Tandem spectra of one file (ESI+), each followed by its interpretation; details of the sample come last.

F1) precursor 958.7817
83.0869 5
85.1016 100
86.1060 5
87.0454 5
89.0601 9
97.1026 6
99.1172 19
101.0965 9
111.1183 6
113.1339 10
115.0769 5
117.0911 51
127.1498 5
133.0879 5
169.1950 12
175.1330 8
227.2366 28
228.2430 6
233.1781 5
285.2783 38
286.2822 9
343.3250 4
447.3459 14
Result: Fragments with one fitting formula: 169.1950 C12H25+, 101.0965 C6H13O+, 99.1172 C7H15+, 89.0601 C4H9O2+, 85.1016 C6H13+. No confident formula. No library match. RT = 345 s

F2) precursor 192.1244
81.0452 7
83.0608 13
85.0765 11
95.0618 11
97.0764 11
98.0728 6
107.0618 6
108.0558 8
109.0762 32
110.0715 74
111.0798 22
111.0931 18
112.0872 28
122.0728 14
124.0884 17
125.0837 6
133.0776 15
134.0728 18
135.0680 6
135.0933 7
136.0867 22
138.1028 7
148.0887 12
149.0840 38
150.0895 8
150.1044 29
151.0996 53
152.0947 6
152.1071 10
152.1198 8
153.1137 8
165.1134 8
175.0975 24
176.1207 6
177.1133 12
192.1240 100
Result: The ion is C9H14N5+. RT = 372 s

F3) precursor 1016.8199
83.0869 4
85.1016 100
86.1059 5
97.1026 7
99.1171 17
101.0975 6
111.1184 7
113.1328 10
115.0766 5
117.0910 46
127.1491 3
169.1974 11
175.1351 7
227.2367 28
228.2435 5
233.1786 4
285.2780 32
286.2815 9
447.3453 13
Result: Fragments with one fitting formula: 113.1328 C8H17+, 99.1171 C7H15+, 85.1016 C6H13+. No confident formula. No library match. RT = 375 s

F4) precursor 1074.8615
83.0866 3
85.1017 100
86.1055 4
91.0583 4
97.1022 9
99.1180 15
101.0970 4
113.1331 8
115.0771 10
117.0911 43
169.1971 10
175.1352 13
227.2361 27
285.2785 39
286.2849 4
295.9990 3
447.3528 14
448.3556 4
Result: Fragments with one fitting formula: 113.1331 C8H17+, 85.1017 C6H13+. No confident formula. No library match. RT = 400 s

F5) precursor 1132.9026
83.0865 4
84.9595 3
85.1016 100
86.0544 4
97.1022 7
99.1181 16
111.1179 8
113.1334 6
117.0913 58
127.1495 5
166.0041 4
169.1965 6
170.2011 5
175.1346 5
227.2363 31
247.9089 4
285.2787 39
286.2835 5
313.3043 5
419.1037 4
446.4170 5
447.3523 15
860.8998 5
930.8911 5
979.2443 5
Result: Fragments with one fitting formula: 117.0913 C6H13O2+, 113.1334 C8H17+, 97.1022 C7H13+, 85.1016 C6H13+. No confident formula. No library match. RT = 440 s

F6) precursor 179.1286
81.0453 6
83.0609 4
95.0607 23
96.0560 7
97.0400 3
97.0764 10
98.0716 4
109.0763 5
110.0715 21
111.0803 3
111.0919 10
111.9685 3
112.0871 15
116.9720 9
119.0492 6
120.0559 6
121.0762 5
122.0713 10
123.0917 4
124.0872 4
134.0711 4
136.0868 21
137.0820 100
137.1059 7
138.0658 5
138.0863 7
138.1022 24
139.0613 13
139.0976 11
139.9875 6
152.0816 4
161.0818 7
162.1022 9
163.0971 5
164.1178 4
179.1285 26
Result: The ion is C9H15N4+. A better scan would help confirm this. RT = 450 s.
Peak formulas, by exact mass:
179.1285 = C9H15N4+ (precursor)
162.1022 = C9H12N3+ loss of NH3
139.0976 = C6H11N4+ loss of C3H4
138.1022 = C7H12N3+ loss of C2H3N
137.0820 = C6H9N4+ loss of C3H6
136.0868 = C7H10N3+ loss of C2H5N
123.0917 = C7H11N2+ loss of C2H4N2
122.0713 = C6H8N3+ loss of C3H7N
121.0762 = C7H9N2+ loss of C2H6N2
120.0559 = C6H6N3+ loss of C3H9N
112.0871 = C5H10N3+ loss of C4H5N
111.0919 = C6H11N2+ loss of C3H4N2
110.0715 = C5H8N3+ loss of C4H7N
109.0763 = C6H9N2+ loss of C3H6N2
97.0764 = C5H9N2+ loss of C4H6N2
96.0560 = C4H6N3+ loss of C5H9N
95.0607 = C5H7N2+ loss of C4H8N2
81.0453 = C4H5N2+ loss of C5H10N2

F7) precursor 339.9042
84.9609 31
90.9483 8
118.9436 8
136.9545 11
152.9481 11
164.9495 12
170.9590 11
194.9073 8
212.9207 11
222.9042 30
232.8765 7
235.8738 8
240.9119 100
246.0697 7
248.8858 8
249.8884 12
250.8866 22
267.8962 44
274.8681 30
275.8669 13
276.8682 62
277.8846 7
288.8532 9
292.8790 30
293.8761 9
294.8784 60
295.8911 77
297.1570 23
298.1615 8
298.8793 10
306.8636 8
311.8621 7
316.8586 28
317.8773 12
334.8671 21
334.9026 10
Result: Likely inorganic or metal-containing ion. RT = 474 s

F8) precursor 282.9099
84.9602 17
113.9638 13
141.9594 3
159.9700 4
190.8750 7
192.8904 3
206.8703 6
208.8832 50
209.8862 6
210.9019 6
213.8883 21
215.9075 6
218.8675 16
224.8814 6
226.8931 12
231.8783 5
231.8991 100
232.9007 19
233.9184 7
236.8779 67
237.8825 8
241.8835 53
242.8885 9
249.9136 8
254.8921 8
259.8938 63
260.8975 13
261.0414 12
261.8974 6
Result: Likely inorganic or metal-containing ion. RT = 475 s

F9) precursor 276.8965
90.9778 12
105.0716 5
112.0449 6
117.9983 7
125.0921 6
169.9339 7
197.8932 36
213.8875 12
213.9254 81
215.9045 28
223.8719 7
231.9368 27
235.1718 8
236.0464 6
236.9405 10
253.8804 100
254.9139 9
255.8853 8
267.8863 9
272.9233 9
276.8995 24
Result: Likely inorganic or metal-containing ion. RT = 526 s

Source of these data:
Source given for the study: environmental samples
Acquired on: Q Exactive
Material: surface swab
Setting: roommates apartment
Extract: 50% ethanol swab
Dataset: MS Human Habitat Group 4
